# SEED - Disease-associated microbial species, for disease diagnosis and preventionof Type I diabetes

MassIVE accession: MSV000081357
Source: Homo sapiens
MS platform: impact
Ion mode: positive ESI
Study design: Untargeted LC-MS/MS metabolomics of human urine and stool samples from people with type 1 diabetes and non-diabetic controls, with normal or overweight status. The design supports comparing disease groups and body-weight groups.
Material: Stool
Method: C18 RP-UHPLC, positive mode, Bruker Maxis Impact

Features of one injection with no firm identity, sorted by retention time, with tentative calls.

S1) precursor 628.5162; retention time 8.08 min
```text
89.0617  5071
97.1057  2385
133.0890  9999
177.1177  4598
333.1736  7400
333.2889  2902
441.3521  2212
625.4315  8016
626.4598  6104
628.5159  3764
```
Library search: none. No formula scored well. Low-mass fragments fit 89.0617 C4H9O2+. Commonly read as 89.0617 (polyethylene glycol unit), though other structures fit.

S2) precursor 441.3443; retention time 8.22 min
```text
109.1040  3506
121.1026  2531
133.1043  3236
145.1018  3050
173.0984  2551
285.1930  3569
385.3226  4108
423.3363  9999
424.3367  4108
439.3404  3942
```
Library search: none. Formula candidates: C23H45N4O4+ 0.16. Neutral losses: H2O to 423.3363. Low-mass fragments fit 121.1026 C9H13+.

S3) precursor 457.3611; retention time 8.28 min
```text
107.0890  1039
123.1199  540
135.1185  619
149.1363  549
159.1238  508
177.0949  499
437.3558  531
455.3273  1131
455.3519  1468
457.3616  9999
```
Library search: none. No formula scored well. Neutral losses: HF to 437.3558. Low-mass fragments fit 135.1185 C10H15+.

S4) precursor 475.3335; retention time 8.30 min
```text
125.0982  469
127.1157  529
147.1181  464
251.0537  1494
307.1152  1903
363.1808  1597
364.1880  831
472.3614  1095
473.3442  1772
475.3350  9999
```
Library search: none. No formula scored well. Low-mass fragments fit 125.0982 C8H13O+.

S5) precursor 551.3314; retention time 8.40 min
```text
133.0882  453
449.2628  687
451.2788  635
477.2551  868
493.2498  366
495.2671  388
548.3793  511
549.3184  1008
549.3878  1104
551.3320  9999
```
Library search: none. No formula scored well. Neutral losses: C4H8 to 495.2671.

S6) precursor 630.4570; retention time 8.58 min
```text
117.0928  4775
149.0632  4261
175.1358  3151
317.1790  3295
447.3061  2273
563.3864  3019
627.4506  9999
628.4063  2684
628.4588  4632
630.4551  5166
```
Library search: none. No formula scored well. Low-mass fragments fit 117.0928 C6H13O2+.

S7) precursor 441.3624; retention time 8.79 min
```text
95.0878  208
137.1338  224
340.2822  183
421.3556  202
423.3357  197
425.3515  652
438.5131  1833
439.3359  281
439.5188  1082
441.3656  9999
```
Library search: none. No formula scored well. Neutral losses: HF to 421.3556. Low-mass fragments fit 137.1338 C10H17+.

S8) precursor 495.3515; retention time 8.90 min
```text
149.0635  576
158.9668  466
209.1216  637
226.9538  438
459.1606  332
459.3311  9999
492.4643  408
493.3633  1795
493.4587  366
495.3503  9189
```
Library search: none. Formula candidates: C29H51O4S+ 0.23. Neutral losses: 2 H2O to 459.3311.

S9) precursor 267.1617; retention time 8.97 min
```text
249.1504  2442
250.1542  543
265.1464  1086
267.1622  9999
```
Likely formula C15H22O4 ([M+H]+, ion C15H23O4+). (p = 0.88)

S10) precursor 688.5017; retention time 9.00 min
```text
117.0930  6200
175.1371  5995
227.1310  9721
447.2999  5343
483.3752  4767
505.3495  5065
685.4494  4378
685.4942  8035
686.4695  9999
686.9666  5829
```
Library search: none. No formula scored well. Low-mass fragments fit 117.0930 C6H13O2+.

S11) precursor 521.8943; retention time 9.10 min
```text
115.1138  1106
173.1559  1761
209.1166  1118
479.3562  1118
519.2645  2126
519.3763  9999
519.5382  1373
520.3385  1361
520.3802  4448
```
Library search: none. No formula scored well. Low-mass fragments fit 173.1559 C10H21O2+, 115.1138 C7H15O+.

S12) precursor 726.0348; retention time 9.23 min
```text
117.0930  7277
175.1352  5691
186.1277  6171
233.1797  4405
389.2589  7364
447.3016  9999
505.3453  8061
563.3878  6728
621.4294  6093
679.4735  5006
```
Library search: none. No formula scored well. Low-mass fragments fit 117.0930 C6H13O2+.

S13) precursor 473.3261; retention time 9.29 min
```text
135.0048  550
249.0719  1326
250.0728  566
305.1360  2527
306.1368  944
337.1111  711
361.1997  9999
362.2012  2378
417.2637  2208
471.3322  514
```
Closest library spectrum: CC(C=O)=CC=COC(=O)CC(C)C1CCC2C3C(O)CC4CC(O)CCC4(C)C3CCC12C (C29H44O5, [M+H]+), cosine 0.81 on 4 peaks; too weak to name it. No formula scored well. Neutral losses: C4H8 to 417.2637.

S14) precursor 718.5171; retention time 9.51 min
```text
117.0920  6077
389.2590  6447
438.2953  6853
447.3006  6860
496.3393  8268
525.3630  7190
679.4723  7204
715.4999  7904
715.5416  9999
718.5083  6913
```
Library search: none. No formula scored well.

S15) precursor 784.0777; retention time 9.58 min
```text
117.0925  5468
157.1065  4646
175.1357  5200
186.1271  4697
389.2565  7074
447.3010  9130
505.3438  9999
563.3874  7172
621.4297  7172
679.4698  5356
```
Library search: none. No formula scored well.

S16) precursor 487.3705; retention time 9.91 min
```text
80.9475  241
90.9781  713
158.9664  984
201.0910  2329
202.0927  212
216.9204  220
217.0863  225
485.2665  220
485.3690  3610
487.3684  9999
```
Best ion formula, uncertain: C31H49O4+. What was isolated is the M+2 isotope of that ion. (p = 0.58)

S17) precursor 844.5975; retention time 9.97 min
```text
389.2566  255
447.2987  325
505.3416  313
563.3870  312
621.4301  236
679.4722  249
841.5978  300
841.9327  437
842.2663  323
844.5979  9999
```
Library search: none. No formula scored well.

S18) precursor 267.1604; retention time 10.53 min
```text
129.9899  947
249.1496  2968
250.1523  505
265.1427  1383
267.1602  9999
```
Likely formula C15H22O4 ([M+H]+, ion C15H23O4+). (p = 0.87)

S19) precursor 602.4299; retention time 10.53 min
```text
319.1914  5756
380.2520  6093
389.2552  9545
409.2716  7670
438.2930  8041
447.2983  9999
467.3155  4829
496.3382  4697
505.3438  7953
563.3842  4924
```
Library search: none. Formula candidates: C32H60NO9+ 0.14.

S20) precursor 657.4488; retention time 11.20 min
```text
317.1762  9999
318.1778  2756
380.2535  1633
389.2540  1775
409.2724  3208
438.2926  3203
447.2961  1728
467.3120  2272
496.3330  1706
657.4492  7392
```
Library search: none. Formula candidates: C36H66O8P+ 0.13.

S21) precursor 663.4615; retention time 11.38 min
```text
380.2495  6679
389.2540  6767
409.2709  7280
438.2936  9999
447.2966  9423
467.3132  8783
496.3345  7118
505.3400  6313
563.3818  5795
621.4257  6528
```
Best ion formula, uncertain: C42H64O4P+. A better scan would help confirm this.

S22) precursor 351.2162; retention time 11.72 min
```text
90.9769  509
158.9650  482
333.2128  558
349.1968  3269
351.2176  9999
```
Best ion formula, uncertain: C18H32NaO5+. A better scan would help confirm this.

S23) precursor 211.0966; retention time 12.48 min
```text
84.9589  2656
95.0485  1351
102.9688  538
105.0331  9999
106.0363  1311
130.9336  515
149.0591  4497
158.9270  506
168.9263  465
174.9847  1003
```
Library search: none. Formula candidates: C11H15O4+ 0.46.
